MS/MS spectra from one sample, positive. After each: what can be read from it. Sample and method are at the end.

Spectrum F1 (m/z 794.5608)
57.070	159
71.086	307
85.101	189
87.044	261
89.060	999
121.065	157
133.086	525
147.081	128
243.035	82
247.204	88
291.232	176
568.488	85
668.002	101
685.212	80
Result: Fragments with one fitting formula: 133.086 C6H13O3+, 121.065 C8H9O+, 89.060 C4H9O2+, 87.044 C4H7O2+, 85.101 C6H13+, 71.086 C5H11+, 57.070 C4H9+. Possible markers: 133.086 (polyethylene glycol unit), 89.060 (polyethylene glycol unit). Elutes at 677 s.

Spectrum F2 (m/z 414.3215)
57.070	198	C4H9+
71.086	348	C5H11+
85.101	242	C6H13+
89.060	554
93.070	116	C7H9+
119.086	47	C9H11+
121.065	721	C8H9O+
133.086	232
165.091	448	C10H13O2+
177.113	76
209.118	157	C12H17O3+
271.154	999	C14H23O5+
291.232	53
298.736	37
Result: Tentatively nonoxynol 4, CCCCCCCCCc1ccc(OCCOCCOCCOCCO)cc1 or a related isomer (C23H40O5, [M+NH4]+). Elutes at 683 s.
Ranked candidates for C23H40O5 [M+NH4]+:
0.30 CCCCCCC(C)(C)c1ccc(OCCOCCOCCOCCO)cc1
0.19 nonoxynol 4, CCCCCCCCCc1ccc(OCCOCCOCCOCCO)cc1
0.51 other

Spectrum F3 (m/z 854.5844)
57.070	152	C4H9+
71.086	272	C5H11+
85.101	225	C6H13+
87.044	318	C4H7O2+
89.060	999	C4H9O2+
121.065	85	C8H9O+
131.070	63	C6H11O3+
133.086	540	C6H13O3+
161.156	62
177.112	74	C8H17O4+
233.863	57
247.206	177	C17H27O+
273.222	60	C19H29O+
291.232	176	C19H31O2+
Result: Tentatively CCCCCCCCCc1ccc(OCCOCCOCCOCCOCCOCCOCCOCCOCCOCCOCCOCCOCCOCCO)cc1 or a related isomer (C43H80O15, [M+NH4]+). Elutes at 674 s.
Ranked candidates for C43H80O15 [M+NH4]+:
0.33 CCCCCCCCCc1ccc(OCCOCCOCCOCCOCCOCCOCCOCCOCCOCCOCCOCCOCCOCCO)cc1
0.06 CCC(C)CCC(CC)c1ccc(OCCOCCOCCOCCOCCOCCOCCOCCOCCOCCOCCOCCOCCOCCO)cc1
0.04 CCCCCCC(C)(C)c1ccc(OCCOCCOCCOCCOCCOCCOCCOCCOCCOCCOCCOCCOCCOCCO)cc1
0.57 other

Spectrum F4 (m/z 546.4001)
57.070	155	C4H9+
71.086	430	C5H11+
85.101	250	C6H13+
87.044	90	C4H7O2+
89.060	999
121.065	347	C8H9O+
133.086	504
147.081	102	C10H11O+
165.091	236	C10H13O2+
177.112	122
209.117	96	C12H17O3+
247.205	172	C17H27O+
291.232	252	C19H31O2+
403.233	60	C20H35O8+
Result: Tentatively CCCCCCCCCc1ccc(OCCOCCOCCOCCOCCOCCOCCO)cc1 (C29H52O8, [M+NH4]+). Class: Phenol ethers. Elutes at 679 s.
Ranked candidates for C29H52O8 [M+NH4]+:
0.55 CCCCCCCCCc1ccc(OCCOCCOCCOCCOCCOCCOCCO)cc1
0.09 CCCCCCC(C)(C)c1ccc(OCCOCCOCCOCCOCCOCCOCCO)cc1
0.04 CCC(C)CCC(CC)c1ccc(OCCOCCOCCOCCOCCOCCOCCO)cc1
0.32 other

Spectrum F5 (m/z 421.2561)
57.070	63	C4H9+
71.086	71	C5H11+
90.977	84
98.989	54
125.060	63	C7H9O2+
135.936	58
153.055	390	C8H9O3+
171.065	523	C8H11O4+
171.138	101	C10H19O2+
227.127	90
309.130	134	C14H22NaO6+
353.266	164
362.790	55
421.257	999	C22H38NaO6+ (precursor)
Result: Ion C22H38NaO6+, likely [M+Na]+ of C22H38O6; structure open. A better scan would help confirm this. Elutes at 711 s.

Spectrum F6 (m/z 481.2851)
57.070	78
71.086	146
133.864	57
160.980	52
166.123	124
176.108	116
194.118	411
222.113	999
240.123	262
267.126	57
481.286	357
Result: Ion formula probably C28H43NaO3P+. This ion alone may not settle the call. Elutes at 750 s.

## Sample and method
Organism: Bacteroides thetaiotaomicron
Mass spectrometer: Q Exactive
Preparation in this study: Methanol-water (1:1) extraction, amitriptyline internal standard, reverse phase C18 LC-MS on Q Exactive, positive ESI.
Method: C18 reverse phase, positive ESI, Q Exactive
Medium: diluted BHI
Setting: anaerobic
Dose: 20 uL
Extract: methanol-water (1:1)
Material: culture supernatant
Time: 24 h
Strain: VPI-5482
Treatment: none (BHI only)
Data set: Bacteroides thetaiotaomicron
